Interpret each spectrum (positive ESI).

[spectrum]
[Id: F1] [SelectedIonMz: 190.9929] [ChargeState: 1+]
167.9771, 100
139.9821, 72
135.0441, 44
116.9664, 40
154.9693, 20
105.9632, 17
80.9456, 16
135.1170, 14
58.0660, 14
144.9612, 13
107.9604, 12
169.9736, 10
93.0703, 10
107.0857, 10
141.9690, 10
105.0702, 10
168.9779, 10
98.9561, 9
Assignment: Reads as inorganic or metal-containing ion. Estimated probability 0.80. Retention 4.3 min.

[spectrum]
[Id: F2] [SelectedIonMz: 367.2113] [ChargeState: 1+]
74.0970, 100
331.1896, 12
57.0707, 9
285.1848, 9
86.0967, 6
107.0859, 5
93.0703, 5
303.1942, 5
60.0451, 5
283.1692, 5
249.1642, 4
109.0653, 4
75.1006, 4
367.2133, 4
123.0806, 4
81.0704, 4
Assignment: C20H31O6+; most likely C20H30O6 as [M+H]+. No structure assigned. Some main peaks are unassigned, so the spectrum may be mixed. Retention 4.3 min.

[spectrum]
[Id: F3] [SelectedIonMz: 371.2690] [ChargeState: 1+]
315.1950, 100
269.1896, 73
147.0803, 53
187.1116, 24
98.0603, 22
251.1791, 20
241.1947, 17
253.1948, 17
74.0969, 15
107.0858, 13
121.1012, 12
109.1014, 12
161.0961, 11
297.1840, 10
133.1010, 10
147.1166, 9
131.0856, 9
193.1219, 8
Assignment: Best ion formula, uncertain: C23H35N2O2+. Another ion of the same compound would help confirm this. Estimated probability 0.87. Retention 4.3 min.
Peak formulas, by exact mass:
- 74.0969 C4H12N+
- 98.0603 C5H8NO+
- 107.0858 C8H11+
- 109.1014 C8H13+
- 147.0803 C10H11O+
- 161.0961 C11H13O+
- 187.1116 C13H15O+
- 193.1219 C12H17O2+
- 241.1947 C18H25+
- 251.1791 C19H23+
- 253.1948 C19H25+
- 269.1896 C19H25O+

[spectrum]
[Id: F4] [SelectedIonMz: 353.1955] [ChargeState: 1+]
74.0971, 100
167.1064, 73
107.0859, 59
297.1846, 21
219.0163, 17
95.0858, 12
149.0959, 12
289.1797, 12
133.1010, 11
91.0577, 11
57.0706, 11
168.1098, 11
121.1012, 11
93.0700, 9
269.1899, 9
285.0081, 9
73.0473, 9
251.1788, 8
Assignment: Best ion formula, uncertain: C19H29O6+. Estimated probability 0.59. Retention 4.4 min.
Peak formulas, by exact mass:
- 57.0706 C4H9+
- 93.0700 C7H9+
- 95.0858 C7H11+
- 107.0859 C8H11+
- 149.0959 C10H13O+
- 167.1064 C10H15O2+
- 289.1797 C18H25O3+ (loss of CH2O2 + H2O)

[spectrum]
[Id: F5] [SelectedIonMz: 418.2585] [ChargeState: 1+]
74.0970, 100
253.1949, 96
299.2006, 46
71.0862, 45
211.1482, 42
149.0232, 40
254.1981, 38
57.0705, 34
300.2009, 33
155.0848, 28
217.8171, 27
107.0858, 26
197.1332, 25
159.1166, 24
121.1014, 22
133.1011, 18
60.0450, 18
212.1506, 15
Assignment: Best ion formula, uncertain: C24H36NO5+. Estimated probability 0.77. Retention 4.4 min.
Peak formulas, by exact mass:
- 57.0705 C4H9+
- 60.0450 C2H6NO+
- 71.0862 C5H11+
- 74.0970 C4H12N+
- 107.0858 C8H11+
- 149.0232 C8H5O3+
- 155.0848 C12H11+
- 197.1332 C15H17+
- 211.1482 C16H19+
- 253.1949 C19H25+
- 299.2006 C20H27O2+

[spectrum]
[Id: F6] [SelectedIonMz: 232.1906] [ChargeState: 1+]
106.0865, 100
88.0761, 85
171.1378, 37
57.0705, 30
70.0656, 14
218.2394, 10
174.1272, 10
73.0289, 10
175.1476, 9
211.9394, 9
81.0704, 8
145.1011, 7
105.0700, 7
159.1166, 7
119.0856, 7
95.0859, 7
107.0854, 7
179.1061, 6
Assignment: C12H26NO3+; most likely C12H25NO3 as [M+H]+. No structure assigned. A better scan would help confirm this. Estimated probability 0.78. Retention 4.4 min.
Peak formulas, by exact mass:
- 57.0705 C4H9+
- 70.0656 C4H8N+
- 73.0289 C3H5O2+
- 81.0704 C6H9+
- 88.0761 C4H10NO+
- 95.0859 C7H11+
- 105.0700 C8H9+
- 106.0865 C4H12NO2+
- 107.0854 C8H11+
- 119.0856 C9H11+
- 171.1378 C10H19O2+ (loss of C2H7NO)
Structure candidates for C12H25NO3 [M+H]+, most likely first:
- N,N-bis(2-hydroxyethyl)octanamide, CCCCCCCC(=O)N(CCO)CCO 0.31
- something else 0.69

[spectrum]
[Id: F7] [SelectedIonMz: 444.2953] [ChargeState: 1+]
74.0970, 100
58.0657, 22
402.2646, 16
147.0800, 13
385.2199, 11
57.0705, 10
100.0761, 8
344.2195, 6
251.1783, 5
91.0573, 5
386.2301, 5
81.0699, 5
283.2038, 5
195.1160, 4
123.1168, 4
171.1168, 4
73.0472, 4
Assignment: Best ion formula, uncertain: C23H42NO7+. The call may need more than this one scan. Estimated probability 0.73. Retention 4.4 min.
Peak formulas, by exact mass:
- 57.0705 C4H9+
- 81.0699 C6H9+
- 147.0800 C10H11O+
- 171.1168 C13H15+
- 195.1160 C15H15+

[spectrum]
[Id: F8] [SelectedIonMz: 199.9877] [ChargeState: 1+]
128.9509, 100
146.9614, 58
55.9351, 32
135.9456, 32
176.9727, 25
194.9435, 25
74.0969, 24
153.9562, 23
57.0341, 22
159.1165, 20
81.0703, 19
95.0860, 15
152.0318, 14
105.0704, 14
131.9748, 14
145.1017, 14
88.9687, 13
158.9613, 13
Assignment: Reads as inorganic or metal-containing ion. Estimated probability 0.80. Retention 4.4 min.

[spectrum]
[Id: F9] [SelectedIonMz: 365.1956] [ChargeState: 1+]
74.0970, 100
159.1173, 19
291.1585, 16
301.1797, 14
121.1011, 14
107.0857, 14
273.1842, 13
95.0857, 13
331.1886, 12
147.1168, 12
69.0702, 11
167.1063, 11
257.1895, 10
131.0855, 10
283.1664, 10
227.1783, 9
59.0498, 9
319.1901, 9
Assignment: C20H29O6+; most likely C20H28O6 as [M+H]+. No structure assigned. Estimated probability 0.74. Retention 4.4 min.
Peak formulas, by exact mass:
- 59.0498 C3H7O+
- 69.0702 C5H9+
- 95.0857 C7H11+
- 107.0857 C8H11+
- 167.1063 C10H15O2+
- 257.1895 C18H25O+
- 273.1842 C18H25O2+ (loss of C2H4O4)
- 291.1585 C17H23O4+ (loss of C3H6O2)
- 301.1797 C19H25O3+ (loss of CH2O2 + H2O)
- 319.1901 C19H27O4+ (loss of CH2O2)

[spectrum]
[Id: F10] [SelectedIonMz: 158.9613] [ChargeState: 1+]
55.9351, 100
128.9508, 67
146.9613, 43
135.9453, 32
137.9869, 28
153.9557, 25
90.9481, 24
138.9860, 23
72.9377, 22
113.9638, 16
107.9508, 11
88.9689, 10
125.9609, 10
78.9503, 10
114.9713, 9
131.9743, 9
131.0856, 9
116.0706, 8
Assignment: Reads as inorganic or metal-containing ion. Estimated probability 0.80. Retention 4.4 min.

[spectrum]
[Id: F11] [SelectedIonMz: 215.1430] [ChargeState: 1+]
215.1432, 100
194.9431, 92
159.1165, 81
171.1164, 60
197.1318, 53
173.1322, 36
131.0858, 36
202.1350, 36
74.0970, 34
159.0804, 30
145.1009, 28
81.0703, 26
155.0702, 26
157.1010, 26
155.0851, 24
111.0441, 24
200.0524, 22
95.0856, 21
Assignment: Ion formula C15H19O+; adduct and structure open. Estimated probability 1.00. Retention 4.5 min.
Peak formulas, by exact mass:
- 81.0703 C6H9+
- 95.0856 C7H11+
- 155.0851 C12H11+ (loss of C3H8O)
- 157.1010 C12H13+ (loss of C3H6O)
- 159.0804 C11H11O+ (loss of C4H8)
- 171.1164 C13H15+ (loss of C2H4O)
- 197.1318 C15H17+ (loss of H2O)
- 202.1350 C14H18O+•
- 215.1432 precursor

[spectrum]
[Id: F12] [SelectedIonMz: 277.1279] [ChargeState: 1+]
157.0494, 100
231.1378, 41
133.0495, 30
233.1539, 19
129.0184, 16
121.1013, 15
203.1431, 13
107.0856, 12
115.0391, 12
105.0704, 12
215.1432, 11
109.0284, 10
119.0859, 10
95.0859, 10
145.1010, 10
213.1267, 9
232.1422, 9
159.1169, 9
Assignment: [M+H]+ of C12H20O7; best candidate, uncertain: Triethyl citrate, CCOC(=O)CC(O)(CC(=O)OCC)C(=O)OCC. Estimated probability 0.62. Retention 4.5 min.
Peak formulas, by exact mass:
- 95.0859 C7H11+
- 105.0704 C8H9+
- 107.0856 C8H11+
- 109.0284 C6H5O2+
- 115.0391 C5H7O3+
- 119.0859 C9H11+
- 129.0184 C5H5O4+
- 133.0495 C5H9O4+
- 157.0494 C7H9O4+
Structure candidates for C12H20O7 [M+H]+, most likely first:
- Triethyl citrate, CCOC(=O)CC(O)(CC(=O)OCC)C(=O)OCC 0.62
- something else 0.38

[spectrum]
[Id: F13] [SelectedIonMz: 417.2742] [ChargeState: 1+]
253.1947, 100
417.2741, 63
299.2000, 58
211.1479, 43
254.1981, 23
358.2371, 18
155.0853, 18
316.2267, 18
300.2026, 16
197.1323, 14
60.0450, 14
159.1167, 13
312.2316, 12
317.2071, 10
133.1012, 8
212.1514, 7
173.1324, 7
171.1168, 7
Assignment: Best ion formula, uncertain: C24H37N2O4+. Another ion of the same compound would help confirm this. Estimated probability 0.90. Retention 4.5 min.
Peak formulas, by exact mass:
- 60.0450 C2H6NO+
- 155.0853 C12H11+
- 171.1168 C13H15+
- 197.1323 C15H17+
- 211.1479 C16H19+
- 253.1947 C19H25+
- 299.2000 C20H27O2+
- 312.2316 C21H30NO+
- 316.2267 C20H30NO2+
- 358.2371 C22H32NO3+ (loss of C2H5NO)
- 417.2741 precursor

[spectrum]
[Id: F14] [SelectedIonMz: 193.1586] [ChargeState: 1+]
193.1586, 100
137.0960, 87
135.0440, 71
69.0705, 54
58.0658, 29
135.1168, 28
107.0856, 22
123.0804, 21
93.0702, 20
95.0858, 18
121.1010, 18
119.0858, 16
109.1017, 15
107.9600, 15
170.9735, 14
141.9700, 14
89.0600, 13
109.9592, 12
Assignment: C13H21O+; most likely C13H20O as [M+H]+. No structure assigned. Estimated probability 0.78. Retention 4.5 min.
Peak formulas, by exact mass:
- 69.0705 C5H9+
- 93.0702 C7H9+
- 95.0858 C7H11+ (loss of C6H10O)
- 107.0856 C8H11+ (loss of C5H10O)
- 109.1017 C8H13+ (loss of C5H8O)
- 119.0858 C9H11+ (loss of C4H10O)
- 123.0804 C8H11O+ (loss of C5H10)
- 137.0960 C9H13O+ (loss of C4H8)
- 193.1586 precursor

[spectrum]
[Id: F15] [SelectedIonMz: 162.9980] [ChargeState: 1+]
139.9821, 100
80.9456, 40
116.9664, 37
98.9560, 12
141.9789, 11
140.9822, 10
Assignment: Reads as inorganic or metal-containing ion. Estimated probability 0.80. Retention 4.5 min.

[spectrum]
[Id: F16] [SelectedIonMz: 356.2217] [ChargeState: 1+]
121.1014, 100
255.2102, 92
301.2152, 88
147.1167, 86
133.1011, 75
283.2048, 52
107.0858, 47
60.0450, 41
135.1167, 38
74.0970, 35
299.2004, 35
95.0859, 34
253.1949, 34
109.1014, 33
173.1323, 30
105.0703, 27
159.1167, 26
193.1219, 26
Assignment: Best ion formula, uncertain: C22H30NO3+. Estimated probability 0.80. Retention 4.5 min.
Peak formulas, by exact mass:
- 60.0450 C2H6NO+
- 74.0970 C4H12N+
- 95.0859 C7H11+
- 105.0703 C8H9+
- 107.0858 C8H11+
- 109.1014 C8H13+
- 193.1219 C12H17O2+
- 253.1949 C19H25+
- 255.2102 C19H27+
- 283.2048 C20H27O+ (loss of C2H3NO2)
- 299.2004 C20H27O2+ (loss of C2H3NO)

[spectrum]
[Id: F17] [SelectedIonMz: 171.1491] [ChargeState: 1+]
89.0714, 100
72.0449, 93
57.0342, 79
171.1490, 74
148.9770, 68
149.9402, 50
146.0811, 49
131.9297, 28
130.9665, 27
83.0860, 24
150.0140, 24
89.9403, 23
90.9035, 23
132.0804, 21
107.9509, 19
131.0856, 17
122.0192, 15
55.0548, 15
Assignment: C9H19N2O+; most likely C9H18N2O as [M+H]+. No structure assigned. Retention 4.5 min.

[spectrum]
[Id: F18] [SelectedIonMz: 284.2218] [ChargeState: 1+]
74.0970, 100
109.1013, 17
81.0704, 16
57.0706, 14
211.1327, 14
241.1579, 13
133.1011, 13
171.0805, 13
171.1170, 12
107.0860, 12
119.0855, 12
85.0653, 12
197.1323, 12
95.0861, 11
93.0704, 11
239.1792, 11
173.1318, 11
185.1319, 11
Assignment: Best ion formula, uncertain: C16H30NO3+. Estimated probability 0.89. Retention 4.5 min.
Peak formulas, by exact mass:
- 57.0706 C4H9+
- 81.0704 C6H9+
- 85.0653 C5H9O+
- 93.0704 C7H9+
- 95.0861 C7H11+
- 107.0860 C8H11+
- 109.1013 C8H13+
- 119.0855 C9H11+
- 171.1170 C13H15+
- 185.1319 C14H17+ (loss of C2H13NO3)
- 211.1327 C12H19O3+ (loss of C4H11N)

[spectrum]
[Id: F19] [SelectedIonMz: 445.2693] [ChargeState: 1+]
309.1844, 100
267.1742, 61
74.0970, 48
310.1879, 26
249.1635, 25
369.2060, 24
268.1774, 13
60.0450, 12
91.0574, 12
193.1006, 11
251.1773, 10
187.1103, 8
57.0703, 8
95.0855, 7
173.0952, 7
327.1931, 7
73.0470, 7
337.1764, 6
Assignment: Best ion formula, uncertain: C25H37N2O5+. Estimated probability 0.56. Retention 4.6 min.
Peak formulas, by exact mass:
- 57.0703 C4H9+
- 60.0450 C2H6NO+
- 74.0970 C4H12N+
- 95.0855 C7H11+
- 173.0952 C12H13O+
- 193.1006 C15H13+
- 249.1635 C19H21+
- 267.1742 C19H23O+
- 309.1844 C21H25O2+
- 337.1764 C17H25N2O5+
- 369.2060 C23H29O4+ (loss of C2H8N2O)

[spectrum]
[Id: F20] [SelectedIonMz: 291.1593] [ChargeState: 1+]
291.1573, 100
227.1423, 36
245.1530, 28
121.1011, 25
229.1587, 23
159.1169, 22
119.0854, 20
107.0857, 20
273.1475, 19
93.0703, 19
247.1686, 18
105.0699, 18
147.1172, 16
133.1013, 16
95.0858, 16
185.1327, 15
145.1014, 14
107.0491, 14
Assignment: Fragments with one fitting formula: 119.0854 C9H11+, 107.0857 C8H11+, 107.0491 C7H7O+, 105.0699 C8H9+, 95.0858 C7H11+, 93.0703 C7H9+. Retention 4.6 min.

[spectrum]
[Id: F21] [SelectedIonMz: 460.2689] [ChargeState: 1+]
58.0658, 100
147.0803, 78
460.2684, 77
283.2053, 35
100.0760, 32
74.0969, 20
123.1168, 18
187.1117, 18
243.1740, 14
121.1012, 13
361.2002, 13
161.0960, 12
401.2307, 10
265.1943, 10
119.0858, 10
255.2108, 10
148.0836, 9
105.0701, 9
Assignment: Best ion formula, uncertain: C26H38NO6+. Estimated probability 0.65. Retention 4.6 min.
Peak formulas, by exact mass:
- 58.0658 C3H8N+
- 74.0969 C4H12N+
- 100.0760 C5H10NO+
- 105.0701 C8H9+
- 119.0858 C9H11+
- 147.0803 C10H11O+
- 161.0960 C11H13O+
- 187.1117 C13H15O+
- 243.1740 C17H23O+
- 255.2108 C19H27+
- 265.1943 C20H25+
- 283.2053 C20H27O+
- 361.2002 C21H29O5+ (loss of C5H9NO)
- 460.2684 precursor

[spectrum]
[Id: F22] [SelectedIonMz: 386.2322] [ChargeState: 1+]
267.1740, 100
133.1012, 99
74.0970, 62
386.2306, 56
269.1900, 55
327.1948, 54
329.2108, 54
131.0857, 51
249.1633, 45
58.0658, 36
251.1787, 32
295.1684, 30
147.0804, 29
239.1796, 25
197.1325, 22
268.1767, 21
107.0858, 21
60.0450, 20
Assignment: Best ion formula, uncertain: C23H32NO4+. Estimated probability 0.79. Retention 4.6 min.
Peak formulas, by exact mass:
- 58.0658 C3H8N+
- 60.0450 C2H6NO+
- 74.0970 C4H12N+
- 107.0858 C8H11+
- 147.0804 C10H11O+
- 197.1325 C15H17+
- 239.1796 C18H23+
- 249.1633 C19H21+
- 251.1787 C19H23+
- 267.1740 C19H23O+
- 269.1900 C19H25O+
- 295.1684 C20H23O2+ (loss of C3H9NO2)
- 327.1948 C21H27O3+ (loss of C2H5NO)
- 329.2108 C21H29O3+ (loss of C2H3NO)
- 386.2306 precursor

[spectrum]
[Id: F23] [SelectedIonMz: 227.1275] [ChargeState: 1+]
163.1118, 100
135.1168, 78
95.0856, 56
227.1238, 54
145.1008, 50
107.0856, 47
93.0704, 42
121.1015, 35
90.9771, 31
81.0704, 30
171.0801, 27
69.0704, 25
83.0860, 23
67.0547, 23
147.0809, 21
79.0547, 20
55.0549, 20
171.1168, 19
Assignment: Mass differences fit CH2O2 + H2O to 163.1118, C5H8O4 to 95.0856, C6H10O4 to 81.0704. Ranked ion formulas (unconfirmed): C12H19O4+ (score 0.74, explains 59%). If right, neutral C12H18O4, [M+H]+. Under C12H19O4+: fragment formulas: 163.1118 C11H15O+, 147.0809 C10H11O+, 107.0856 C8H11+, 95.0856 C7H11+, 93.0704 C7H9+, 83.0860 C6H11+, 81.0704 C6H9+, 79.0547 C6H7+, 69.0704 C5H9+, 67.0547 C5H7+, 55.0549 C4H7+. Retention 4.6 min.

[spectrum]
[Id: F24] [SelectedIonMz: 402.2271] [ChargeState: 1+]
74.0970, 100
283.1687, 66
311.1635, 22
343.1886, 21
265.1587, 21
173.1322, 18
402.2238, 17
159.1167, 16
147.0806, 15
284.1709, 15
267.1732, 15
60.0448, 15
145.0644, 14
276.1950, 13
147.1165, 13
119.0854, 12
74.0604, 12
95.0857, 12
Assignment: Best ion formula, uncertain: C23H32NO5+. Estimated probability 0.65. Retention 4.7 min.
Peak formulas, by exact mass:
- 60.0448 C2H6NO+
- 74.0604 C3H8NO+
- 74.0970 C4H12N+
- 95.0857 C7H11+
- 119.0854 C9H11+
- 145.0644 C10H9O+
- 147.0806 C10H11O+
- 265.1587 C19H21O+
- 276.1950 C17H26NO2+
- 283.1687 C19H23O2+
- 311.1635 C20H23O3+ (loss of C3H9NO2)
- 402.2238 precursor

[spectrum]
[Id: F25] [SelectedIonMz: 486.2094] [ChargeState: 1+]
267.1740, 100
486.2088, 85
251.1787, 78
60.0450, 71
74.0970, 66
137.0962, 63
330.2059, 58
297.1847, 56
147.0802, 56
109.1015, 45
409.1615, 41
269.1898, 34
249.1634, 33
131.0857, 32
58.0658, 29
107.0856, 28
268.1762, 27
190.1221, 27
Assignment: Fragments with one fitting formula: 147.0802 C10H11O+, 137.0962 C9H13O+, 109.1015 C8H13+, 107.0856 C8H11+. Retention 4.7 min.

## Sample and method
Source given for the study: environmental samples
Instrument: Q Exactive HF
Preparation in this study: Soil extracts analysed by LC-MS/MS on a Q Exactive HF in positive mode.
Method: positive mode LC-MS/MS, Q Exactive HF
Material: forest soil
Setting: forest
Project: Tuebingen Forest Soil Meta-Metabolome
Keywords: Soil, Meta-Metabolome
